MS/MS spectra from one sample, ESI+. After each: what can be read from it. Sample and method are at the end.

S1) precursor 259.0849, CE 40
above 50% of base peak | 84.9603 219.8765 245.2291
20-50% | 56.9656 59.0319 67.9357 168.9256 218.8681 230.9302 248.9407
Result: Best ion formula, uncertain: C12H16KN2O2+. This ion alone may not settle the call. Some main peaks are unassigned, so the spectrum may be mixed. The spectrum may be mixed. It comes off at 0.5 min.

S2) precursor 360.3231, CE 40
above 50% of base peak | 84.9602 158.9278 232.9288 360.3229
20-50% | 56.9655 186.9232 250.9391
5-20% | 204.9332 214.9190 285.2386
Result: Best ion formula, uncertain: C22H43NNaO+. This ion alone may not settle the call. Some main peaks are unassigned, so the spectrum may be mixed. The spectrum may be mixed. It comes off at 0.5 min.

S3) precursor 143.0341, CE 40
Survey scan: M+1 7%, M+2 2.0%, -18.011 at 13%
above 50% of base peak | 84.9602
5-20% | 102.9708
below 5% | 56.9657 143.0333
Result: Best ion formula, uncertain: C6H7O4+. This ion alone may not settle the call. Some main peaks are unassigned, so the spectrum may be mixed. It comes off at 0.5 min.

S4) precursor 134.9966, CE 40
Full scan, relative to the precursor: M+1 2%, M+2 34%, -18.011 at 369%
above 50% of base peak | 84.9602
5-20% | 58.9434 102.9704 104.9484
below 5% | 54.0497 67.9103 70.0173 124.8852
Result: Likely inorganic or metal-containing ion. It comes off at 0.5 min.

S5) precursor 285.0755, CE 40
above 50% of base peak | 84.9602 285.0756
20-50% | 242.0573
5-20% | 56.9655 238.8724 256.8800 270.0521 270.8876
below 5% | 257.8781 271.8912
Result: Ion formula C16H13O5+; adduct and structure open. This scan alone may not settle the call. The spectrum may be mixed. It comes off at 0.5 min.

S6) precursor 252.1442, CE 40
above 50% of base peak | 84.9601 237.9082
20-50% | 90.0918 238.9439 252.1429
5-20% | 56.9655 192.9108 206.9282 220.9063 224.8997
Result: Losses from the precursor: C6H10O5 to 90.0918. Low-mass fragments fit 90.0918 C4H12NO+. No formula scored well. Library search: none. The spectrum may be mixed. It comes off at 0.5 min.

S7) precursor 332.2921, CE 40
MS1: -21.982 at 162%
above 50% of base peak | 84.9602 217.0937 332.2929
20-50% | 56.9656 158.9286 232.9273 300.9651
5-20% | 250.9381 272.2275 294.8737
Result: Best ion formula, uncertain: C20H39NNaO+. This ion alone may not settle the call. Some main peaks are unassigned, so the spectrum may be mixed. It comes off at 0.5 min.

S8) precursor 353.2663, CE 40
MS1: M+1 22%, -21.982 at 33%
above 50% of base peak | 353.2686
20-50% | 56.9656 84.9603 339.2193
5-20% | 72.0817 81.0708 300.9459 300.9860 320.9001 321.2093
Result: Best ion formula, uncertain: C19H38NaO4+. This ion alone may not settle the call. Some main peaks are unassigned, so the spectrum may be mixed. It comes off at 0.5 min.

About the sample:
Sample origin: Triticum aestivum
Instrument: Thermo Q Exactive HF-X Orbitrap
Method: positive polarity, C18
Extract: 80% methanol
Material: grain
Strain: Zhoumai 22
Sample: chromatography: Reversed phase; Thermo Hypersil GOLD C18 (100 x 2.1mm, 1.9um); sample source: wheat grains
Study: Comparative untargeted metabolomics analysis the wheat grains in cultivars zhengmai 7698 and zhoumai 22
